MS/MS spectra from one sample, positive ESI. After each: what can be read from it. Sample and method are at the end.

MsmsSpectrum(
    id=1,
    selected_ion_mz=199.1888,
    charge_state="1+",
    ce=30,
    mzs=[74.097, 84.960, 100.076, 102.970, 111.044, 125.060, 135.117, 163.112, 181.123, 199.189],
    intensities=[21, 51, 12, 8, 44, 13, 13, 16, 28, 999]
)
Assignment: Ion formula C12H24NO+; adduct and structure open. What was isolated is the M+1 isotope of that ion. RT 36 s.

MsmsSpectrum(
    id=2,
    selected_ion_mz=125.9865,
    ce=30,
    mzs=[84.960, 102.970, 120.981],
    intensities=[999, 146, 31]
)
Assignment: Reads as calcium adduct ion (CaC3H4NO2+). Estimated probability 0.65. RT 38 s.

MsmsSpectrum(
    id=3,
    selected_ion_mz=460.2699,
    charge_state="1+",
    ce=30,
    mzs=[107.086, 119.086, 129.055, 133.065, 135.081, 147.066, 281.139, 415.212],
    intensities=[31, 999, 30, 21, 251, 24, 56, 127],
    annotation=["", "C9H11+", "", "", "C9H11O+", "", "C15H21O5+", "C24H31O6+ (C2H7N lost)"]
)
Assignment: Ion formula probably C26H38NO6+. A better scan would help confirm this. Estimated probability 0.80. RT 41 s.

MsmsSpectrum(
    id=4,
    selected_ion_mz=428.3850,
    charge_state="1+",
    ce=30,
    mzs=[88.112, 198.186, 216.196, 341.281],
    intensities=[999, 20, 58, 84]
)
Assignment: Tentative formulas, best first: C24H50N3O3+, score 0.89. If right, neutral C24H49N3O3, [M+H]+. If C24H50N3O3+: fragment formulas: 341.281 C19H37N2O3+, 216.196 C12H26NO2+, 88.112 C5H14N+. RT 44 s.

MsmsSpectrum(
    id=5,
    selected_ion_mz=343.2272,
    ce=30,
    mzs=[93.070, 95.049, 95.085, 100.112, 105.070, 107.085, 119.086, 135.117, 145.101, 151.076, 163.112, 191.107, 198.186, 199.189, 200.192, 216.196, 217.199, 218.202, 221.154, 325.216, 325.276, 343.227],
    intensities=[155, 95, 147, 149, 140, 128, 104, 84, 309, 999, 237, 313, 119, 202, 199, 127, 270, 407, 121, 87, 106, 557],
    annotation=["C7H9+", "C6H7O+", "C7H11+", "", "C8H9+", "C8H11+", "C9H11+", "C10H15+", "C11H13+", "C9H11O2+", "C11H15O+", "C12H15O2+", "", "", "", "", "", "C16H26+•", "C14H21O2+", "C22H29O2+ (H2O lost)", "", "C22H31O3+ (precursor)"]
)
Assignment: Ion formula probably C22H31O3+. Estimated probability 0.53. RT 44 s.

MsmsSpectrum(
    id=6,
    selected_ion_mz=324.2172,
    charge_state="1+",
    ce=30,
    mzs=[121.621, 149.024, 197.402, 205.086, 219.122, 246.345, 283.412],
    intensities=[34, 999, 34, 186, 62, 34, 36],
    annotation=["", "C8H5O3+", "", "", "", "", ""]
)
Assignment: Ion formula C18H30NO4+; adduct and structure open. Class: Benzene and substituted derivatives. Estimated probability 0.92. RT 46 s.

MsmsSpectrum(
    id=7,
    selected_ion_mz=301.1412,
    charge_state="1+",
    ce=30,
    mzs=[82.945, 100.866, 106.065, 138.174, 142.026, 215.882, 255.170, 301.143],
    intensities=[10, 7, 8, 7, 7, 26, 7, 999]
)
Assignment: Ion formula probably C16H22NaO4+. A better scan would help confirm this. RT 47 s.

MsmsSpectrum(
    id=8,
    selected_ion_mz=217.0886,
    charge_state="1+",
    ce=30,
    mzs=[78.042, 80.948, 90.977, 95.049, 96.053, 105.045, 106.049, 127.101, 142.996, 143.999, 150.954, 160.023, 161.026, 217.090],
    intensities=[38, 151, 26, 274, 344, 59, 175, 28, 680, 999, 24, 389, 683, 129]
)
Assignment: Neutral losses: C4H8 to 161.026. Small ions: 95.049 C6H7O+. RT 48 s.

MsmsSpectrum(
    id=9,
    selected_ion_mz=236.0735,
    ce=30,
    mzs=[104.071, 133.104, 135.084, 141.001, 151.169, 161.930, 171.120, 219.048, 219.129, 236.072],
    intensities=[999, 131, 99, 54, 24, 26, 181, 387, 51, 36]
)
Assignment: Neutral losses: NH3 to 219.048. Small ions: 104.071 C4H10NO2+. RT 49 s.

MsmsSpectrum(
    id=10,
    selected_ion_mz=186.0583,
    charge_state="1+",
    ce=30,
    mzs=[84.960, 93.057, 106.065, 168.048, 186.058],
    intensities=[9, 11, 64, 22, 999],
    annotation=["", "C6H7N+•", "C7H8N+ (CH4O2S lost)", "C8H10NOS+ (H2O lost)", "C8H12NO2S+ (precursor)"]
)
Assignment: Ion formula probably C8H12NO2S+. The call may need more than this one scan. Estimated probability 0.80. RT 52 s.

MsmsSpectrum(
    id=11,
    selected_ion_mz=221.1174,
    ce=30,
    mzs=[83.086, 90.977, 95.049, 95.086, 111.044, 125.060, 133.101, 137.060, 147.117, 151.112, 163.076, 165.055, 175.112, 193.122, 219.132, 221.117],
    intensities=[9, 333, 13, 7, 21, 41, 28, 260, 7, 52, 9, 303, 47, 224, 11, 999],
    annotation=["", "", "", "", "C6H7O2+", "C7H9O2+ (C6H8O lost)", "C10H13+ (C3H4O3 lost)", "C8H9O2+ (C5H8O lost)", "", "C10H15O+ (C3H2O2 lost)", "", "C9H9O3+ (C4H8 lost)", "C12H15O+ (CH2O2 lost)", "C12H17O2+ (CO lost)", "", "C13H17O3+ (precursor)"]
)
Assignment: Ion formula C13H17O3+; adduct and structure open. Estimated probability 0.99. RT 52 s.

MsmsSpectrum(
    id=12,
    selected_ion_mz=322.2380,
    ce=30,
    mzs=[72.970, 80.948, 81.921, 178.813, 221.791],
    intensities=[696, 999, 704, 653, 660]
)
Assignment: Ion formula probably C19H32NO3+. Some main peaks are unassigned, so the spectrum may be mixed. RT 53 s.

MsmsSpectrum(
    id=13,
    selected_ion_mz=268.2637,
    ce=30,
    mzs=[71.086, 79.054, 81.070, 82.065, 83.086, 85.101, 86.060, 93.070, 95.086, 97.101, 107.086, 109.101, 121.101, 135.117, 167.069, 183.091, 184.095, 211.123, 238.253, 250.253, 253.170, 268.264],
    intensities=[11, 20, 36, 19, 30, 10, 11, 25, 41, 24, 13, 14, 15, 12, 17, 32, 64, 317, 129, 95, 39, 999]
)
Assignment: Ion formula C17H34NO+; adduct and structure open. RT 59 s.

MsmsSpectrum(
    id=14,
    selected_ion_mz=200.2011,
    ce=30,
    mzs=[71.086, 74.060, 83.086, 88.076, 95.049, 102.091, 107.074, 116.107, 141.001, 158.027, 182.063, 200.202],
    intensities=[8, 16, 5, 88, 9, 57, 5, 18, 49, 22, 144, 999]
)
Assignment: Ion formula C12H26NO+; adduct and structure open. RT 59 s.

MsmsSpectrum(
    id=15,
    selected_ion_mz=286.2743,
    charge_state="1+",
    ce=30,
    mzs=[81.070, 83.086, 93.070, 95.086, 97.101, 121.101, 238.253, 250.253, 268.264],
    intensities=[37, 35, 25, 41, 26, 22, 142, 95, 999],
    annotation=["", "", "", "C7H11+", "", "", "C16H32N+ (CH4O2 lost)", "C17H32N+ (2 H2O lost)", "C17H34NO+ (H2O lost)"]
)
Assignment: Ion C17H36NO2+, likely [M+H]+ of C17H35NO2; structure open. Class: Organooxygen compounds. Estimated probability 1.00. RT 60 s.

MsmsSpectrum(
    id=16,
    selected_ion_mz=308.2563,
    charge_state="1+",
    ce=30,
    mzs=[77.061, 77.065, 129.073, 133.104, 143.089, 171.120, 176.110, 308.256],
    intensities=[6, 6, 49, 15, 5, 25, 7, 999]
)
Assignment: Ion formula C17H35NNaO2+; adduct and structure open. This ion alone may not settle the call. RT 61 s.

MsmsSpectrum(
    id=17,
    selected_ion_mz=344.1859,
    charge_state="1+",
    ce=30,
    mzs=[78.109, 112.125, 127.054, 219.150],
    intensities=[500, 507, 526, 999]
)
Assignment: Ion formula probably C20H26NO4+. Some main peaks are unassigned, so the spectrum may be mixed. RT 61 s.

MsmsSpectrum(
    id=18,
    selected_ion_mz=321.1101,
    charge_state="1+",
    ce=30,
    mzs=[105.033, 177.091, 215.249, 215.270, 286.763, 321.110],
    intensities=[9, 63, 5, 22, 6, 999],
    annotation=["C7H5O+", "C11H13O2+", "", "", "", "C18H18NaO4+ (precursor)"]
)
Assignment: Ion formula probably C18H18NaO4+. Estimated probability 0.68. RT 62 s.
Ranked candidates for C18H18O4 [M+Na]+: 4-benzoyloxybutyl benzoate, O=C(OCCCCOC(=O)c1ccccc1)c1ccccc1 (0.35); 3-benzoyloxybutan-2-yl benzoate, CC(OC(=O)c1ccccc1)C(C)OC(=O)c1ccccc1 (0.06); [(E)-3-(3,4-dimethoxyphenyl)prop-2-enyl] benzoate, COc1ccc(C=CCOC(=O)c2ccccc2)cc1OC (0.04); other (0.55)

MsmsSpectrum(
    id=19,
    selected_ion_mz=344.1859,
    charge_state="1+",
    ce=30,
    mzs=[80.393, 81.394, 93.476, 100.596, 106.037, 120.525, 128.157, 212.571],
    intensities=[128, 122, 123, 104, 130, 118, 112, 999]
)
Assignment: Ion formula probably C20H26NO4+. A better scan would help confirm this. Some main peaks are unassigned, so the spectrum may be mixed. RT 64 s.

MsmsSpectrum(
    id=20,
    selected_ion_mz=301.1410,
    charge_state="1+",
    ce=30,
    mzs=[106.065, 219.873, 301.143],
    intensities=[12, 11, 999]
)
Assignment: Ion formula probably C16H22NaO4+. A better scan would help confirm this. RT 65 s.

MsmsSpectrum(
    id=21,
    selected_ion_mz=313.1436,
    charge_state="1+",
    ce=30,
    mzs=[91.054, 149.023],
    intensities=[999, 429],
    annotation=["C7H7+", "C8H5O3+"]
)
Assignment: [M+H]+ of C19H20O4: Benzyl butyl phthalate, CCCCOC(=O)c1ccccc1C(=O)OCc1ccccc1, or an isomer much like it. Class: Benzene and substituted derivatives. Estimated probability 0.97. RT 66 s.
Ranked candidates for C19H20O4 [M+H]+: Benzyl butyl phthalate, CCCCOC(=O)c1ccccc1C(=O)OCc1ccccc1 (0.97); other (0.03)

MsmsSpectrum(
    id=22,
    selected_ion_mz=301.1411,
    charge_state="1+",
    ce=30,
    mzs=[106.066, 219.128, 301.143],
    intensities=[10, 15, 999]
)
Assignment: Ion formula C16H22NaO4+; adduct and structure open. This ion alone may not settle the call. RT 69 s.

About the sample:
Species: Arabidopsis thaliana
MS platform: Thermo Q Exactive HF hybrid Orbitrap
Sample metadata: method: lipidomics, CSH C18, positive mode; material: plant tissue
Project: Arabidopsis Nit1 knockout metabolomics
